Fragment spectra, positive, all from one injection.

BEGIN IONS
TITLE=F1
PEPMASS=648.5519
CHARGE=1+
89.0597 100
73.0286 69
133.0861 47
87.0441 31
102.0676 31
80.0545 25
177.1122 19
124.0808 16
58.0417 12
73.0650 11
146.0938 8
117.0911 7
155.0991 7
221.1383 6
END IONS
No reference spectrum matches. Formula: undetermined. Small ions: 133.0861 C6H13O3+, 117.0911 C6H13O2+, 89.0597 C4H9O2+, 87.0441 C4H7O2+, 73.0650 C4H9O+, 73.0286 C3H5O2+. tR 4.2 min.

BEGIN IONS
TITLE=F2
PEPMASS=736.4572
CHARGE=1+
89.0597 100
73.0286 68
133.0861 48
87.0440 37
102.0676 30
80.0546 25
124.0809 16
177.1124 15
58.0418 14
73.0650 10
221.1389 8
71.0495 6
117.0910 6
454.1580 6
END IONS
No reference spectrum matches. Formula: undetermined. Small ions: 133.0861 C6H13O3+, 117.0910 C6H13O2+, 89.0597 C4H9O2+, 87.0440 C4H7O2+, 73.0650 C4H9O+, 73.0286 C3H5O2+, 71.0495 C4H7O+. tR 4.2 min.

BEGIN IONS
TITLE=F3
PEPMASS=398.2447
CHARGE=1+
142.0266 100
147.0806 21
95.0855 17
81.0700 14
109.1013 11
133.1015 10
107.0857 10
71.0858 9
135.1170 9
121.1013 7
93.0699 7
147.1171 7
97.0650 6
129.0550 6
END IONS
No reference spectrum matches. Candidate ion formulas, none certain: C21H37NO4P+ 0.52. Assuming C21H37NO4P+: assigned ions: 147.1171 C11H15+, 147.0806 C10H11O+, 142.0266 C2H9NO4P+, 135.1170 C10H15+, 133.1015 C10H13+, 121.1013 C9H13+, 109.1013 C8H13+, 107.0857 C8H11+, 97.0650 C6H9O+, 95.0855 C7H11+, 93.0699 C7H9+, 81.0700 C6H9+, 71.0858 C5H11+. tR 4.3 min.

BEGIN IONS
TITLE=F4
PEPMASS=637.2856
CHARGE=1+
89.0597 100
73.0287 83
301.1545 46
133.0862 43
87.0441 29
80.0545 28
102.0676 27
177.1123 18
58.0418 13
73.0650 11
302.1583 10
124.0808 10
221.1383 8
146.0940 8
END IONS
Ion formula probably C32H45O13+. The call may need more than this one scan. tR 4.3 min.
Peak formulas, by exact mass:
  221.1383 = C10H21O5+
  177.1123 = C8H17O4+
  133.0862 = C6H13O3+
  89.0597 = C4H9O2+
  87.0441 = C4H7O2+
  73.0650 = C4H9O+
  73.0287 = C3H5O2+

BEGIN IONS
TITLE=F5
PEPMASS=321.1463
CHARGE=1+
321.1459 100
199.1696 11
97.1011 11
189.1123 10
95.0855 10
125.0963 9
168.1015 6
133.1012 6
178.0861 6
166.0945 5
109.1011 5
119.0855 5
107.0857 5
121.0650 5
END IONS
Ion formula probably C16H26KO4+. Another ion of the same compound would help confirm this. tR 4.3 min.
Peak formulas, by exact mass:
  321.1459 = precursor
  199.1696 = C12H23O2+
  189.1123 = C9H17O4+
  133.1012 = C10H13+
  125.0963 = C8H13O+
  121.0650 = C8H9O+
  119.0855 = C9H11+
  109.1011 = C8H13+
  107.0857 = C8H11+
  97.1011 = C7H13+
  95.0855 = C7H11+

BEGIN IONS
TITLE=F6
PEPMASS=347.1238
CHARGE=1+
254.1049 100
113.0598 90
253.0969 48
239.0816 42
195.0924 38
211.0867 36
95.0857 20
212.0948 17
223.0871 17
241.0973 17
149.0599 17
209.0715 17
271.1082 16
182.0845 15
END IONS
[M+H]+ of C17H18N2O6; a weak lead is COC(=O)C1=C(C)NC(c2ccccc2[N+](=O)[O-])C(C(=O)OC)=C1C or something close to it. tR 4.3 min.
Peak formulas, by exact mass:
  271.1082 = C15H15N2O3+ (C2H4O3 lost)
  254.1049 = C15H14N2O2+•
  253.0969 = C15H13N2O2+ (C2H6O4 lost)
  241.0973 = C14H13N2O2+
  239.0816 = C14H11N2O2+
  223.0871 = C14H11N2O+
  212.0948 = C13H12N2O+•
  211.0867 = C13H11N2O+
  209.0715 = C13H9N2O+
  195.0924 = C13H11N2+
  182.0845 = C12H10N2+•
  149.0599 = C9H9O2+
  113.0598 = C6H9O2+
  95.0857 = C7H11+
Ranked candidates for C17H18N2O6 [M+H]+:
  Nifedipine, COC(=O)C1=C(C)NC(C)=C(C(=O)OC)C1c1ccccc1[N+](=O)[O-] 0.30
  COC(=O)C1=C(C)NC(C)=CC1(C(=O)OC)c1ccccc1[N+](=O)[O-] 0.10
  COC(=O)C1=CNC(C)=C(C(=O)OC)C1(C)c1ccccc1[N+](=O)[O-] 0.07
  CCN1C=C(C(=O)OC)C(c2ccccc2[N+](=O)[O-])C(C(=O)OC)=C1 0.06
  COC(=O)C1=C(C)NC(c2ccccc2[N+](=O)[O-])C(C(=O)OC)=C1C 0.03
  other 0.44

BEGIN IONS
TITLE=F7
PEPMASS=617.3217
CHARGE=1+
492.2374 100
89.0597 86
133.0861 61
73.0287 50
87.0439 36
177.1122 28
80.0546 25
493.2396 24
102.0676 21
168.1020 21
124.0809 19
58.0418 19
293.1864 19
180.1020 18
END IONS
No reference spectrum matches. Formula: undetermined. Small ions: 168.1020 C9H14NO2+, 133.0861 C6H13O3+, 89.0597 C4H9O2+, 87.0439 C4H7O2+, 73.0287 C3H5O2+. tR 4.4 min.

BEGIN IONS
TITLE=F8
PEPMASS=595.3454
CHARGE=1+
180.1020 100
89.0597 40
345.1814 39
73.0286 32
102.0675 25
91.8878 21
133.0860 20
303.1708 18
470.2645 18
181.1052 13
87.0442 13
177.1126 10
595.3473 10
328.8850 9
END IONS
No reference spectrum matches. Formula: undetermined. Small ions: 133.0860 C6H13O3+, 89.0597 C4H9O2+, 87.0442 C4H7O2+, 73.0286 C3H5O2+. tR 4.4 min.

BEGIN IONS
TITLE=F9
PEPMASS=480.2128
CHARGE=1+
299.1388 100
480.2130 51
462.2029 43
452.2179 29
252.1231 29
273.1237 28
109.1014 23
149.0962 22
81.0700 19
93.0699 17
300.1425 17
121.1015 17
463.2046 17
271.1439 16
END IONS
Ion formula probably C26H30N3O6+. tR 4.4 min.
Peak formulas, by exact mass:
  480.2130 = precursor
  462.2029 = C26H28N3O5+ (H2O lost)
  452.2179 = C25H30N3O5+ (CO lost)
  299.1388 = C17H19N2O3+
  273.1237 = C15H17N2O3+
  271.1439 = C16H19N2O2+
  252.1231 = C13H18NO4+
  149.0962 = C10H13O+
  121.1015 = C9H13+
  109.1014 = C8H13+
  93.0699 = C7H9+
  81.0700 = C6H9+
Ranked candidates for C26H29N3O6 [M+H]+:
  C=CC1=C(C)C(=Cc2[nH]c(Cc3[nH]c(C=O)c(C)c3CCC(=O)O)c(CCC(=O)O)c2C)NC1=O 0.05
  C=CC1=C(C)C(=O)NC1=Cc1[nH]c(Cc2[nH]c(C=O)c(C)c2CCC(=O)O)c(CCC(=O)O)c1C 0.05
  other 0.90

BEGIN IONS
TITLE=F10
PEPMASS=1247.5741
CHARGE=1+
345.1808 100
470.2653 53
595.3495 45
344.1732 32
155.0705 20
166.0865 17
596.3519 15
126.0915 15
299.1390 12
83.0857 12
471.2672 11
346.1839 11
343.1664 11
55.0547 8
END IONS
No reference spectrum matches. Formula: undetermined. Small ions: 166.0865 C9H12NO2+, 155.0705 C8H11O3+, 126.0915 C7H12NO+, 83.0857 C6H11+, 55.0547 C4H7+. tR 4.4 min.

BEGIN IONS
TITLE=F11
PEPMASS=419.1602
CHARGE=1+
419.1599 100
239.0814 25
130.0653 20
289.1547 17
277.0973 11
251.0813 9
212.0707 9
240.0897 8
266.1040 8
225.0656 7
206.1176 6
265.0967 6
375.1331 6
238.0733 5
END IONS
Likely formula C24H22N2O5 ([M+H]+, ion C24H23N2O5+). A better scan would help confirm this. tR 4.5 min.
Peak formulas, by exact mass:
  419.1599 = precursor
  375.1331 = C22H19N2O4+ (C2H4O lost)
  277.0973 = C17H13N2O2+
  265.0967 = C16H13N2O2+
  251.0813 = C15H11N2O2+
  240.0897 = C14H12N2O2+•
  239.0814 = C14H11N2O2+
  238.0733 = C14H10N2O2+•
  225.0656 = C13H9N2O2+
  212.0707 = C13H10NO2+
  206.1176 = C12H16NO2+
  130.0653 = C9H8N+

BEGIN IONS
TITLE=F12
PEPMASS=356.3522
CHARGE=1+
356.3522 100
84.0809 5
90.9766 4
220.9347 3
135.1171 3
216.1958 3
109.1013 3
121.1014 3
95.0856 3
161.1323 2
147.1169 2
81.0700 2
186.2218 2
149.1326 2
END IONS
Ion formula probably C22H46NO2+. tR 4.6 min.
Peak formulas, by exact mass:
  356.3522 = precursor
  216.1958 = C12H26NO2+
  186.2218 = C12H28N+
  161.1323 = C12H17+
  149.1326 = C11H17+
  147.1169 = C11H15+
  135.1171 = C10H15+
  121.1014 = C9H13+
  109.1013 = C8H13+
  95.0856 = C7H11+
  84.0809 = C5H10N+
  81.0700 = C6H9+

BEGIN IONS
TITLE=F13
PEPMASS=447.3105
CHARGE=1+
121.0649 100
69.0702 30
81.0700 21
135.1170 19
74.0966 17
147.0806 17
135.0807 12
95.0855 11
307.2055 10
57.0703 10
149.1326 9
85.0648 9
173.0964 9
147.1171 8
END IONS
Likely formula C27H42O5 ([M+H]+, ion C27H43O5+). tR 4.6 min.
Peak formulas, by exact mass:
  173.0964 = C12H13O+
  149.1326 = C11H17+
  147.1171 = C11H15+
  147.0806 = C10H11O+
  135.1170 = C10H15+
  135.0807 = C9H11O+
  121.0649 = C8H9O+
  95.0855 = C7H11+
  85.0648 = C5H9O+
  81.0700 = C6H9+
  69.0702 = C5H9+
  57.0703 = C4H9+

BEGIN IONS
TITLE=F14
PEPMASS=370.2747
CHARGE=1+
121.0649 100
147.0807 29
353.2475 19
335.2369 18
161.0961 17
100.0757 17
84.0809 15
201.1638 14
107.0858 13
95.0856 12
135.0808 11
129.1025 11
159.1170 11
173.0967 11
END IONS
Likely formula C24H35NO2 ([M+H]+, ion C24H36NO2+). tR 4.7 min.
Peak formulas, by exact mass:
  353.2475 = C24H33O2+ (NH3 lost)
  335.2369 = C24H31O+ (H2O + NH3 lost)
  201.1638 = C15H21+
  173.0967 = C12H13O+
  161.0961 = C11H13O+
  159.1170 = C12H15+
  147.0807 = C10H11O+
  135.0808 = C9H11O+
  121.0649 = C8H9O+
  107.0858 = C8H11+
  100.0757 = C5H10NO+
  95.0856 = C7H11+
  84.0809 = C5H10N+
Ranked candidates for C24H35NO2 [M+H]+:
  CC(CCC(N)=O)C1CCC2C3CCC4=CC(=O)C=CC4(C)C3CCC12C (in silico) 0.19
  other 0.81

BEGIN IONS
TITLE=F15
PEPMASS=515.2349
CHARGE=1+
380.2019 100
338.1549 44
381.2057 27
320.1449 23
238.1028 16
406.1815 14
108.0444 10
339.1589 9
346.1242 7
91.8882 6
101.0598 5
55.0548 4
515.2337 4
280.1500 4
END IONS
Likely formula C31H31FN2O4 ([M+H]+, ion C31H32FN2O4+). tR 4.7 min.
Peak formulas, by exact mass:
  515.2337 = precursor
  346.1242 = C22H17FNO2+
  320.1449 = C21H19FNO+
  280.1500 = C19H19FN+
  238.1028 = C16H13FN+
  108.0444 = C6H6NO+
  101.0598 = C5H9O2+
  55.0548 = C4H7+
Ranked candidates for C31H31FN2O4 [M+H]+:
  CC(C)c1c(C(=O)Nc2ccc(O)cc2)c(-c2ccccc2)c(-c2ccc(F)cc2)n1CCCCC(=O)O (in silico) 0.16
  other 0.84

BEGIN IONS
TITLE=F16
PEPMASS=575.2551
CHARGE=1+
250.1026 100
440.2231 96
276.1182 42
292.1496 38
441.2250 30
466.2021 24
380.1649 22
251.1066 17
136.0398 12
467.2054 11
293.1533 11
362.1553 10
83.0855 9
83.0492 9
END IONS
[M+H]+ of C33H35FN2O6; probably para-Hydroxyatorvastatin, CC(C)c1c(C(=O)Nc2ccc(O)cc2)c(-c2ccccc2)c(-c2ccc(F)cc2)n1CCC(O)CC(O)CC(=O)O or a near isomer. Likely class: Pyrroles. tR 4.7 min.
Peak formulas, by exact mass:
  362.1553 = C23H21FNO2+
  292.1496 = C20H19FN+
  276.1182 = C19H15FN+
  250.1026 = C17H13FN+
  83.0855 = C6H11+
  83.0492 = C5H7O+
Ranked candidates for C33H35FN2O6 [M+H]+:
  para-Hydroxyatorvastatin, CC(C)c1c(C(=O)Nc2ccc(O)cc2)c(-c2ccccc2)c(-c2ccc(F)cc2)n1CCC(O)CC(O)CC(=O)O 0.43
  ortho-Hydroxyatorvastatin, CC(C)c1c(C(=O)Nc2ccccc2O)c(-c2ccccc2)c(-c2ccc(F)cc2)n1CCC(O)CC(O)CC(=O)O 0.29
  CC(C)c1c(C(=O)Nc2cccc(O)c2)c(-c2ccccc2)c(-c2ccc(F)cc2)n1CCC(O)CC(O)CC(=O)O 0.03
  other 0.25

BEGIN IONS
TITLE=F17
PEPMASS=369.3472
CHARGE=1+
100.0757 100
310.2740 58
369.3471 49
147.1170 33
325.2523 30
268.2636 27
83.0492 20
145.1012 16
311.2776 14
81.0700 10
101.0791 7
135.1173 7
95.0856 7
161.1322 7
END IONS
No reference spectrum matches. Candidate ion formulas, none certain: C22H45N2O2+ 0.53. The first would be C22H44N2O2 as [M+H]+. Assuming C22H45N2O2+: assigned ions: 310.2740 C19H36NO2+, 268.2636 C17H34NO+, 161.1322 C12H17+, 147.1170 C11H15+, 145.1012 C11H13+, 135.1173 C10H15+, 100.0757 C5H10NO+, 95.0856 C7H11+, 83.0492 C5H7O+, 81.0700 C6H9+. Neutral losses: C3H9N to 310.2740. tR 4.7 min.

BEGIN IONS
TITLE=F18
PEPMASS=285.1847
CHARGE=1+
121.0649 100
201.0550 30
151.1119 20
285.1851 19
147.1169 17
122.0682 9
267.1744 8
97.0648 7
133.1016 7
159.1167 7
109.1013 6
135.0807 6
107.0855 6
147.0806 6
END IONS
Likely Androsta-1,4-Dien-3,17-Dione, CC12C=CC(=O)C=C1CCC1C2CCC2(C)C(=O)CCC12 (C19H24O2, [M+H]+). Likely class: Steroids and steroid derivatives. tR 4.7 min.
Peak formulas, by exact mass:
  285.1851 = precursor
  267.1744 = C19H23O+ (H2O lost)
  159.1167 = C12H15+
  151.1119 = C10H15O+
  147.1169 = C11H15+
  147.0806 = C10H11O+
  135.0807 = C9H11O+
  133.1016 = C10H13+
  121.0649 = C8H9O+
  109.1013 = C8H13+
  107.0855 = C8H11+
  97.0648 = C6H9O+
Ranked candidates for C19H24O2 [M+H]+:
  Androsta-1,4-Dien-3,17-Dione, CC12C=CC(=O)C=C1CCC1C2CCC2(C)C(=O)CCC12 0.72
  CC12CCC3C(CCC4=CC(=O)C=CC43C)C1CC(=O)C2 0.10
  other 0.18

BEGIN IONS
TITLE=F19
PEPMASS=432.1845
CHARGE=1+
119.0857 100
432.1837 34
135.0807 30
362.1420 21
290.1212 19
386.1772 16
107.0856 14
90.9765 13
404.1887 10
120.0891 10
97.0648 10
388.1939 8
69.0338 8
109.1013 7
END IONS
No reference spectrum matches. Formula: undetermined. Small ions: 135.0807 C9H11O+, 119.0857 C9H11+, 109.1013 C8H13+, 107.0856 C8H11+, 97.0648 C6H9O+, 69.0338 C4H5O+. tR 4.9 min.

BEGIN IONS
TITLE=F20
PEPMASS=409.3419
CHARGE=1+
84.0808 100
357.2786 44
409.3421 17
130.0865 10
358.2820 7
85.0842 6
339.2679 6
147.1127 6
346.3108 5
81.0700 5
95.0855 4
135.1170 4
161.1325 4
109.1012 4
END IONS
Probably FA 18:2 amide of lysine, C24H44N2O3, as [M+H]+. tR 4.9 min.
Peak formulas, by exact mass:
  409.3421 = precursor
  346.3108 = C23H40NO+ (CH5NO2 lost)
  147.1127 = C6H15N2O2+
  135.1170 = C10H15+
  130.0865 = C6H12NO2+
  95.0855 = C7H11+
  84.0808 = C5H10N+
  81.0700 = C6H9+

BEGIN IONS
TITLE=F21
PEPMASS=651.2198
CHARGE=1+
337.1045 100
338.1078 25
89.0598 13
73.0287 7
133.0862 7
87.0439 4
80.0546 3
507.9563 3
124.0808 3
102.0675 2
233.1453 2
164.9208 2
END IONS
Ion formula probably C36H36NaO10+. tR 5.0 min.
Peak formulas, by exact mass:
  337.1045 = C18H18NaO5+
  73.0287 = C3H5O2+

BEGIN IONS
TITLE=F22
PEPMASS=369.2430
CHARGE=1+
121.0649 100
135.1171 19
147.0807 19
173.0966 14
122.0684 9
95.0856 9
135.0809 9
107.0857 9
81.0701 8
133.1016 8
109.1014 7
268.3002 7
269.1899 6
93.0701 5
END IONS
Likely formula C24H32O3 ([M+H]+, ion C24H33O3+). Likely class: Steroids and steroid derivatives. tR 5.1 min.
Peak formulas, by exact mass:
  269.1899 = C19H25O+
  173.0966 = C12H13O+
  147.0807 = C10H11O+
  135.1171 = C10H15+
  135.0809 = C9H11O+
  133.1016 = C10H13+
  121.0649 = C8H9O+
  109.1014 = C8H13+
  107.0857 = C8H11+
  95.0856 = C7H11+
  93.0701 = C7H9+
  81.0701 = C6H9+
Ranked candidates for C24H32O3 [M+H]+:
  C=C(C)C(=O)OC1(C)CCC2C3CCC4=CC(=O)C=CC4(C)C3CCC21C 0.06
  C=CCC1CC2=CC(=O)C=CC2(C)C2CCC3(C)C(OC(C)=O)CCC3C12 0.04
  other 0.90

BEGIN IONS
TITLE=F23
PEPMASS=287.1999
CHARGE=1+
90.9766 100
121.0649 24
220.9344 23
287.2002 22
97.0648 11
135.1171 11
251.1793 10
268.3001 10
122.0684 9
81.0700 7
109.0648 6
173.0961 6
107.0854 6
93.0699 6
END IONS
Ion formula probably C19H27O2+. Possibly formed in the source. Some main peaks are unassigned, so the spectrum may be mixed. tR 5.1 min.

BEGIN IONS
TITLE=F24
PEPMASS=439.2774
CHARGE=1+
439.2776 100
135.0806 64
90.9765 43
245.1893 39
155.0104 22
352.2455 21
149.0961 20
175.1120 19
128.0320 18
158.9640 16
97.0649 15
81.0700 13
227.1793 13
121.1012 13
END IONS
Likely formula C21H40N2O6 ([M+Na]+, ion C21H40N2NaO6+). A better scan would help confirm this. tR 5.1 min.
Peak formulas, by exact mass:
  439.2776 = precursor
  352.2455 = C18H35NNaO4+ (C3H5NO2 lost)
  227.1793 = C17H23+
  175.1120 = C12H15O+
  149.0961 = C10H13O+
  135.0806 = C9H11O+
  128.0320 = C3H7NNaO3+
  121.1012 = C9H13+
  97.0649 = C6H9O+
  81.0700 = C6H9+

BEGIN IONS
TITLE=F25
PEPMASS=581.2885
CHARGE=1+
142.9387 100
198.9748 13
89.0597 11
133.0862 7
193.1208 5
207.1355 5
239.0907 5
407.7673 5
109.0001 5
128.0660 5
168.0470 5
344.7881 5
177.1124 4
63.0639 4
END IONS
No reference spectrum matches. Formula: undetermined. Small ions: 133.0862 C6H13O3+, 89.0597 C4H9O2+. tR 5.2 min.

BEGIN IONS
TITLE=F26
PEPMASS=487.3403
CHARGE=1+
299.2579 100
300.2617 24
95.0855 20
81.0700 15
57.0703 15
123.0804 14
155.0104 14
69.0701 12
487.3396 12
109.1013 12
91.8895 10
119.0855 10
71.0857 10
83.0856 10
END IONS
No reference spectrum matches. Candidate ion formulas, none certain: C30H47O5+ 0.10. Small ions: 123.0804 C8H11O+, 119.0855 C9H11+, 109.1013 C8H13+, 95.0855 C7H11+, 83.0856 C6H11+, 81.0700 C6H9+, 71.0857 C5H11+, 69.0701 C5H9+, 57.0703 C4H9+. tR 5.2 min.

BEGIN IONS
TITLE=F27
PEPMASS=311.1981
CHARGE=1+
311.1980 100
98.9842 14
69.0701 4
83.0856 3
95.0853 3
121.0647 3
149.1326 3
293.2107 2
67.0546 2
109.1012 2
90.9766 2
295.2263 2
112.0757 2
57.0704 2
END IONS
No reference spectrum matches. Formula: undetermined. Small ions: 149.1326 C11H17+, 121.0647 C8H9O+, 112.0757 C6H10NO+, 109.1012 C8H13+, 95.0853 C7H11+, 83.0856 C6H11+, 69.0701 C5H9+, 67.0546 C5H7+, 57.0704 C4H9+. tR 5.3 min.

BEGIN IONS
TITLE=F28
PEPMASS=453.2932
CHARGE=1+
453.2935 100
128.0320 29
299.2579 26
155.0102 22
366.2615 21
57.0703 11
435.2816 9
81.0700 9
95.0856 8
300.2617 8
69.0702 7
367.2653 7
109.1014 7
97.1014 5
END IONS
Likely formula C22H42N2O6 ([M+Na]+, ion C22H42N2NaO6+). Another ion of the same compound would help confirm this. tR 5.3 min.
Peak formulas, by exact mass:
  453.2935 = precursor
  366.2615 = C19H37NNaO4+ (C3H5NO2 lost)
  299.2579 = C18H35O3+
  128.0320 = C3H7NNaO3+
  109.1014 = C8H13+
  97.1014 = C7H13+
  95.0856 = C7H11+
  81.0700 = C6H9+
  69.0702 = C5H9+
  57.0703 = C4H9+

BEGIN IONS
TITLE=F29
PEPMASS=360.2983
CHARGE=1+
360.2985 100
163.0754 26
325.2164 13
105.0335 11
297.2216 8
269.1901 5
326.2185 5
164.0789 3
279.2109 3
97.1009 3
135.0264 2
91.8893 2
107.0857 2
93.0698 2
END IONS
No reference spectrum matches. Formula: undetermined. Small ions: 107.0857 C8H11+, 97.1009 C7H13+, 93.0698 C7H9+. tR 5.5 min.

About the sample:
Organism or sample type: Homo sapiens
Mass spectrometer: Q Exactive
Material: stool
Method: positive mode, Q Exactive
Clinical group: schizophrenia
Study: Schizophrenia and aging study
Tags: Metabolomics, Stool, LC/MS
